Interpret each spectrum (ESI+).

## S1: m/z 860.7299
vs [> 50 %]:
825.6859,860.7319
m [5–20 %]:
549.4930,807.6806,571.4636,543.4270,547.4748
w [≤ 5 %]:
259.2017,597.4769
Ion formula C53H98NO7+; adduct and structure open. Retention 8.8 min.

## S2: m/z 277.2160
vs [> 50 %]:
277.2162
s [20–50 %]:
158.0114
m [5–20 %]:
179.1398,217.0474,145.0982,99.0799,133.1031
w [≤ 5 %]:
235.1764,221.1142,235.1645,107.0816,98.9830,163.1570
Ion formula C18H29O2+; adduct and structure open. This ion alone may not settle the call. Retention 9.5 min.

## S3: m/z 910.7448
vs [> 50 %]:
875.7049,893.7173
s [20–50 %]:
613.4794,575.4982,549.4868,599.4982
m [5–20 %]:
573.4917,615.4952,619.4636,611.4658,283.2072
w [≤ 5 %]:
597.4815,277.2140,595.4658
Ion formula C57H100NO7+; adduct and structure open. Retention 9.0 min.

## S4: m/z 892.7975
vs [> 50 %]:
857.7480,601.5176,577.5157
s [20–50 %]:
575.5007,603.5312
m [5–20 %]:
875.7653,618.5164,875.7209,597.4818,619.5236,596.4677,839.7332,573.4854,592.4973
Ion formula C55H106NO7+; adduct and structure open. Retention 9.5 min.

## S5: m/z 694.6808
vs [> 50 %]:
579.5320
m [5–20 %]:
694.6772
Likely inorganic or metal-containing ion. Confidence 0.80. Retention 8.7 min.

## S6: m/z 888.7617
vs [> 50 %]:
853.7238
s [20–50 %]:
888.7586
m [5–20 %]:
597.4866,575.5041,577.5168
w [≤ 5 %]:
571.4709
Ion C55H102NO7+, likely [M+NH4]+ of C55H98O7; structure open. Likely class: Glycerolipids. Confidence 0.98. Retention 9.1 min.
Fragment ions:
  571.4709 C37H63O4+
  575.5041 C37H67O4+
  577.5168 C37H69O4+
  853.7238 C55H97O6+
  888.7586 C55H102NO7+ (precursor)

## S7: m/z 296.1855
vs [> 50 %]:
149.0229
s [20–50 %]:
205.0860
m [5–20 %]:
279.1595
[M+NH4]+ of C16H22O4; probably Dibutyl phthalate, CCCCOC(=O)c1ccccc1C(=O)OCCCC or a near isomer. Likely class: Benzene and substituted derivatives. Confidence 0.90. Retention 9.0 min.
Fragment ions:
  149.0229 C8H5O3+
  279.1595 C16H23O4+
Candidates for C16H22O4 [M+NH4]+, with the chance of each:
  Dibutyl phthalate, CCCCOC(=O)c1ccccc1C(=O)OCCCC, p=0.45
  Diisobutyl phthalate, CC(C)COC(=O)c1ccccc1C(=O)OCC(C)C, p=0.03
  other, p=0.52

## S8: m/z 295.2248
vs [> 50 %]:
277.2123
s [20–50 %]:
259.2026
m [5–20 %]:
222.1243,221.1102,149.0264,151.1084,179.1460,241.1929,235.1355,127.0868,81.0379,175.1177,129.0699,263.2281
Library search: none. Candidate ion formulas, none certain: C16H32NaO3+ (score 0.10, explains 49%). Losses from the precursor: 3 H2O to 241.1929. Retention 8.5 min.

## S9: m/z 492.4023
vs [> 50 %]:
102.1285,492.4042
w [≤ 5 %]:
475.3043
Tentative composition C30H54NO4+. Confidence 0.81. Retention 8.7 min.

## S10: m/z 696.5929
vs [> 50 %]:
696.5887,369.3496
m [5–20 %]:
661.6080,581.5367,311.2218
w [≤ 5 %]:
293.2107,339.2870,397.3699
Ion C45H78NO4+, likely [M+NH4]+ of C45H74O4; structure open. Likely class: Steroids and steroid derivatives. Confidence 0.80. Retention 9.3 min.
Fragment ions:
  293.2107 C18H29O3+
  311.2218 C18H31O4+
  339.2870 C21H39O3+
  369.3496 C27H45+
  696.5887 C45H78NO4+ (precursor)

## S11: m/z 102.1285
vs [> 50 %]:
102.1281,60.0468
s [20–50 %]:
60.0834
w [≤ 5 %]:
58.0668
Tentative composition C6H16N+. Retention 8.4 min.

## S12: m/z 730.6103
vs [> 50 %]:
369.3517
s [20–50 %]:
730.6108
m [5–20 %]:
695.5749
Likely the lipid CE 22:6;O (C49H76O3, [M+NH4]+). Confidence 0.85. Retention 9.1 min.
Fragment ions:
  369.3517 C27H45+
  695.5749 C49H75O2+
  730.6108 C49H80NO3+ (precursor)

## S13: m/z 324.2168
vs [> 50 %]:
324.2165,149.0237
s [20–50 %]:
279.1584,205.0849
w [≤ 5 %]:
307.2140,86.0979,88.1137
Tentative composition C18H30NO4+. The call may need more than this one scan. Confidence 0.79. Retention 8.7 min.
Fragment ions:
  149.0237 C8H5O3+
  279.1584 C16H23O4+
  324.2165 C18H30NO4+ (precursor)
Candidates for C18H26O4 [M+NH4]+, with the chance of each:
  Dipentyl phthalate, CCCCCOC(=O)c1ccccc1C(=O)OCCCCC, p=0.28
  other, p=0.72

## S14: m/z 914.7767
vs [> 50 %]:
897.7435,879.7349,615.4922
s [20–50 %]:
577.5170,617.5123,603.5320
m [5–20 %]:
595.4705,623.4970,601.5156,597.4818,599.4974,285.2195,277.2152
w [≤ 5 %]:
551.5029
Ion formula C57H104NO7+; adduct and structure open. Retention 9.5 min.

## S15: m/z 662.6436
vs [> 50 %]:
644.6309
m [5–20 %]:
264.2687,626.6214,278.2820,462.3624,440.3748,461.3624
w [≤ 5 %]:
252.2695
Tentatively the lipid Cer 43:2;O2 (C43H83NO3, [M+H]+). Confidence 0.58. Retention 8.7 min.
Fragment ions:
  252.2695 C17H34N+
  264.2687 C18H34N+
  626.6214 C43H80NO+
  644.6309 C43H82NO2+

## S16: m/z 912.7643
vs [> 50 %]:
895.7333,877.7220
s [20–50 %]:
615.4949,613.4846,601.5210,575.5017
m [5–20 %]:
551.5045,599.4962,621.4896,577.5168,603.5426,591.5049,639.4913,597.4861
Tentative composition C57H102NO7+. Retention 9.3 min.
Fragment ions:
  551.5045 C35H67O4+
  575.5017 C37H67O4+
  577.5168 C37H69O4+
  597.4861 C39H65O4+
  601.5210 C39H69O4+
  613.4846 C39H65O5+
  615.4949 C39H67O5+
  877.7220 C57H97O6+
  895.7333 C57H99O7+

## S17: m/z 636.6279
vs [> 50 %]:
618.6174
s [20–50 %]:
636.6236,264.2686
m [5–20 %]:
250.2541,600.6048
Tentatively the lipid Cer 41:1;O2 (C41H81NO3, [M+H]+). Confidence 0.55. Retention 8.7 min.
Fragment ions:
  250.2541 C17H32N+
  264.2686 C18H34N+
  600.6048 C41H78NO+
  618.6174 C41H80NO2+
  636.6236 C41H82NO3+ (precursor)

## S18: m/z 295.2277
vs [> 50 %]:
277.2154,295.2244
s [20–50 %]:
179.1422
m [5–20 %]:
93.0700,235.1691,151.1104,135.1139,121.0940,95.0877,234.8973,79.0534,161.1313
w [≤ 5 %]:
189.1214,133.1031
Ion formula C18H31O3+; adduct and structure open. Confidence 0.99. Retention 9.5 min.
Fragment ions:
  79.0534 C6H7+
  93.0700 C7H9+
  161.1313 C12H17+
  179.1422 C12H19O+
  235.1691 C15H23O2+
  277.2154 C18H29O2+
  295.2244 C18H31O3+ (precursor)

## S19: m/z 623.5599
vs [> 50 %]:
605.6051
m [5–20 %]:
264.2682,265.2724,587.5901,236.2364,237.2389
Ion formula C39H75O5+; adduct and structure open. Some main peaks are unassigned, so the spectrum may be mixed. Retention 8.5 min.

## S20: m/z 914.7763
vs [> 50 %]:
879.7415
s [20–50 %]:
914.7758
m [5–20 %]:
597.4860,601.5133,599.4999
Tentative composition C57H104NO7+. Retention 9.1 min.
Fragment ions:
  597.4860 C39H65O4+
  599.4999 C39H67O4+
  879.7415 C57H99O6+
  914.7758 C57H104NO7+ (precursor)

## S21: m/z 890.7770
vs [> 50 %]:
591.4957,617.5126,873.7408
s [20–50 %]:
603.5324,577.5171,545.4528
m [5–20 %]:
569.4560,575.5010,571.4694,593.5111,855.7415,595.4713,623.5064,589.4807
Tentative composition C55H104NO7+. Retention 9.6 min.
Fragment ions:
  545.4528 C35H61O4+
  575.5010 C37H67O4+
  577.5171 C37H69O4+
  589.4807 C37H65O5+
  591.4957 C37H67O5+
  593.5111 C37H69O5+
  603.5324 C39H71O4+
  617.5126 C39H69O5+
  855.7415 C55H99O6+

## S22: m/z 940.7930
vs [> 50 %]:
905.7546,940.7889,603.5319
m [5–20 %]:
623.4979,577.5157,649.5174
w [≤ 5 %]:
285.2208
Tentative composition C59H106NO7+. Retention 9.4 min.
Fragment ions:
  285.2208 C20H29O+
  577.5157 C37H69O4+
  603.5319 C39H71O4+
  905.7546 C59H101O6+
  940.7889 C59H106NO7+ (precursor)

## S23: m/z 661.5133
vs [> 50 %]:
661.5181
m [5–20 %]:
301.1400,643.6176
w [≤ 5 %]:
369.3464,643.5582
Tentative composition C39H74KO5+. This ion alone may not settle the call. Retention 8.5 min.

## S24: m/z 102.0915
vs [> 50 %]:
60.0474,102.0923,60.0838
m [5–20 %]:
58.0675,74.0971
Tentative composition C5H12NO+. Retention 8.7 min.

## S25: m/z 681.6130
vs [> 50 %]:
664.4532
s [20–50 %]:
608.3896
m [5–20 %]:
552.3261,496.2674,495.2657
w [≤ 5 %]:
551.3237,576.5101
Ion formula C41H81N2O5+; adduct and structure open. This ion alone may not settle the call. Some main peaks are unassigned, so the spectrum may be mixed. Retention 8.5 min.

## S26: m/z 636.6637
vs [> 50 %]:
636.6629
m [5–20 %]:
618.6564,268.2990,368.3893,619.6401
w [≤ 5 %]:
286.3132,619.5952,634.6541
[M+H]+ of C42H85NO2; a weak lead is N-[(2S,3R)-3-hydroxyoctadecan-2-yl]tetracosanamide, CCCCCCCCCCCCCCCCCCCCCCCC(=O)NC(C)C(O)CCCCCCCCCCCCCCC or something close to it. Confidence 0.53. Retention 9.3 min.
Fragment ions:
  268.2990 C18H38N+
  368.3893 C24H50NO+
  618.6564 C42H84NO+
  619.6401 C42H83O2+
  636.6629 C42H86NO2+ (precursor)
Candidates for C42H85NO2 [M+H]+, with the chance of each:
  N-[(2S,3R)-3-hydroxyoctadecan-2-yl]tetracosanamide, CCCCCCCCCCCCCCCCCCCCCCCC(=O)NC(C)C(O)CCCCCCCCCCCCCCC, p=0.53
  N-(1-hydroxyoctadecan-2-yl)tetracosanamide, CCCCCCCCCCCCCCCCCCCCCCCC(=O)NC(CO)CCCCCCCCCCCCCCCC, p=0.05
  other, p=0.42

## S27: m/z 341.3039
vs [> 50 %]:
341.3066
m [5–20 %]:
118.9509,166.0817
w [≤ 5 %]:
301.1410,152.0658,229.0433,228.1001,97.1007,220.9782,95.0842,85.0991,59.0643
Tentative composition C21H41O3+. Possibly formed in the source. Retention 8.5 min.

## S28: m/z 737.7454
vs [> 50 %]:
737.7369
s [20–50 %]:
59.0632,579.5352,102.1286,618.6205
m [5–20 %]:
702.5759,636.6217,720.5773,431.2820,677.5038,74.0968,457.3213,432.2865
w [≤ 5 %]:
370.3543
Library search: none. No formula scored well. Small ions: 102.1286 C6H16N+, 74.0968 C4H12N+. Retention 8.7 min.

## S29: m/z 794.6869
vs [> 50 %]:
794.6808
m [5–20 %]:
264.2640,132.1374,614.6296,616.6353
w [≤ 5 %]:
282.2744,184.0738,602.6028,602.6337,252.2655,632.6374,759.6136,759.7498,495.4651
Ion formula C48H92NO7+; adduct and structure open. Retention 8.4 min.

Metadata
Run details: run type: pooled QC; method: positive mode QTOF
Dataset: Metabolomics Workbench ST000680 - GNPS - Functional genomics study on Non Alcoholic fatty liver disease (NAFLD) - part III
